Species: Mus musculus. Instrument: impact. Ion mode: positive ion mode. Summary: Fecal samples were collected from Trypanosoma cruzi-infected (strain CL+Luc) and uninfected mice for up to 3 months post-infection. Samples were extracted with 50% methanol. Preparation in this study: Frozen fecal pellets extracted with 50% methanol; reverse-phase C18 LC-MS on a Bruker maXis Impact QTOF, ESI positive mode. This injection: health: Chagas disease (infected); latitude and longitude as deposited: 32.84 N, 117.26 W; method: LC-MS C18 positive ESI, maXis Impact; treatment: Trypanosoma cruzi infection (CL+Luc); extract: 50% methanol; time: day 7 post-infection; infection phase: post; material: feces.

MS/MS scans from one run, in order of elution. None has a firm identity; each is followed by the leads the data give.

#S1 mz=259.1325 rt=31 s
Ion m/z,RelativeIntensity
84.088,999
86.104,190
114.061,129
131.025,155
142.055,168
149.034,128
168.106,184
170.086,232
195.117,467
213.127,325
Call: Losses from the precursor: CH2O2 to 213.127, CH2O2 + H2O to 195.117. No formula scored well. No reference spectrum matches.

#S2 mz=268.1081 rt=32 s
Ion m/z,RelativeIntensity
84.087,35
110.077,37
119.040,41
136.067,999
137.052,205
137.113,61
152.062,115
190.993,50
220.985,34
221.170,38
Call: Tentative composition C10H14N5O4+. A better scan would help confirm this. Much of the strong signal is not assigned to this ion.

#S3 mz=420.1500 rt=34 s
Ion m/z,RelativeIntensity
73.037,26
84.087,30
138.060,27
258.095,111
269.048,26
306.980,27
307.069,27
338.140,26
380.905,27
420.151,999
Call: Tentative composition C15H27NNaO11+. A better scan would help confirm this. Estimated probability 0.83.
Chance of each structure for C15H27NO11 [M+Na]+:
  beta-Galp-(1->4)-GlcpNAc-OMe, COC1OC(CO)C(OC2OC(CO)C(O)C(O)C2O)C(O)C1NC(C)=O, p=9%
  COCC1OC(O)C(NC(C)=O)C(OC2OC(CO)C(O)C(O)C2O)C1O, p=7%
  COC1OC(CO)C(O)C(OC2OC(CO)C(O)C(O)C2O)C1NC(C)=O, p=4%
  COC1OC(COC2OC(CO)C(O)C(O)C2O)C(O)C(O)C1NC(C)=O, p=4%
  COC1OC(CNC(C)=O)C(OC2OC(CO)C(O)C(O)C2O)C(O)C1O, p=3%
  other, p=73%
Peaks:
  258.095: C9H17NNaO6+
  269.048: C6H14NaO10+
  307.069: C11H15O10+
  420.151: precursor

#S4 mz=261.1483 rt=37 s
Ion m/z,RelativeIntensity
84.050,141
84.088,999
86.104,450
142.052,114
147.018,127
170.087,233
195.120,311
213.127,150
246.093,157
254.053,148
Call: Tentative composition C11H21N2O5+. A better scan would help confirm this. Much of the strong signal is not assigned to this ion.

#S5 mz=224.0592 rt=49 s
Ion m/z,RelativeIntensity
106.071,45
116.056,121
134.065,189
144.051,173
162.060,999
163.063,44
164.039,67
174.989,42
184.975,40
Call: Tentative composition C7H14NO5S+. Another ion of the same compound would help confirm this. Estimated probability 0.66.
Peaks:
  134.065: C5H12NOS+
  162.060: C6H12NO2S+
  164.039: C5H10NO3S+

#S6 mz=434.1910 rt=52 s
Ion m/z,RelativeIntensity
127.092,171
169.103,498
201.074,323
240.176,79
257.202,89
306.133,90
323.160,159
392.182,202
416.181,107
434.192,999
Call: C17H32N5O4S2+; most likely C17H31N5O4S2 as [M+H]+. No structure assigned. A better scan would help confirm this. Estimated probability 0.81.
Peaks:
  169.103: C13H13+
  201.074: C13H13S+
  306.133: C12H24N3O2S2+
  323.160: C12H27N4O2S2+
  392.182: C15H30N5O3S2+
  416.181: C17H30N5O3S2+
  434.192: precursor

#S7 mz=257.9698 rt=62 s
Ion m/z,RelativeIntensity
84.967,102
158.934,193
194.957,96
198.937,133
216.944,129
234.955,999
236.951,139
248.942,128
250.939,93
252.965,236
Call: Reads as inorganic or metal-containing ion. A better scan would help confirm this. Estimated probability 0.75.

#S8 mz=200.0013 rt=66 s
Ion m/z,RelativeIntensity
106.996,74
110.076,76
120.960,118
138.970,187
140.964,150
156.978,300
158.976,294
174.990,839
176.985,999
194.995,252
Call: Reads as inorganic or metal-containing ion. Estimated probability 0.80.

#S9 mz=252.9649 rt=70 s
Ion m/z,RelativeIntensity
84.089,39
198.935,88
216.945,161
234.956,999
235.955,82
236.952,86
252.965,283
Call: Reads as inorganic or metal-containing ion. Estimated probability 0.80.

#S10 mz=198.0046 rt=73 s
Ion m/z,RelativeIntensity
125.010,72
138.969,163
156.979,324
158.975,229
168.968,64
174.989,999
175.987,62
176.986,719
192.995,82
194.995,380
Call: Reads as inorganic or metal-containing ion. Estimated probability 0.80.

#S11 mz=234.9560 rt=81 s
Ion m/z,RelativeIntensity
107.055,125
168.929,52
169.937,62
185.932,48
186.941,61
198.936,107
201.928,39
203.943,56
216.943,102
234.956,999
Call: Reads as inorganic or metal-containing ion. Estimated probability 0.80.

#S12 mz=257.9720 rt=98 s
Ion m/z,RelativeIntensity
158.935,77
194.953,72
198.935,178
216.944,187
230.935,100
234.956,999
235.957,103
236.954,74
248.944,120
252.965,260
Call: Reads as inorganic or metal-containing ion. Estimated probability 0.80.

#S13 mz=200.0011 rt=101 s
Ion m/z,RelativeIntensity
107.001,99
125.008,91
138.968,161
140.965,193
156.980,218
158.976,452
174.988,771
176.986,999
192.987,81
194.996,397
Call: Reads as inorganic or metal-containing ion. Estimated probability 0.80.

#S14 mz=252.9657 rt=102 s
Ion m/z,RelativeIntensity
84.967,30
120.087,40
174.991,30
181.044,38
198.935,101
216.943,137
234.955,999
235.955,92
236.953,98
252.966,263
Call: Reads as inorganic or metal-containing ion. Estimated probability 0.80.

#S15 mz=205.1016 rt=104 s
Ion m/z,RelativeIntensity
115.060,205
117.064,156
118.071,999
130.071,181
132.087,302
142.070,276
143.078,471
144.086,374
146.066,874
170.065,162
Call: Losses from the precursor: H2O + NH3 to 170.065, C2H5NO2 to 130.071. No formula scored well. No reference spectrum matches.
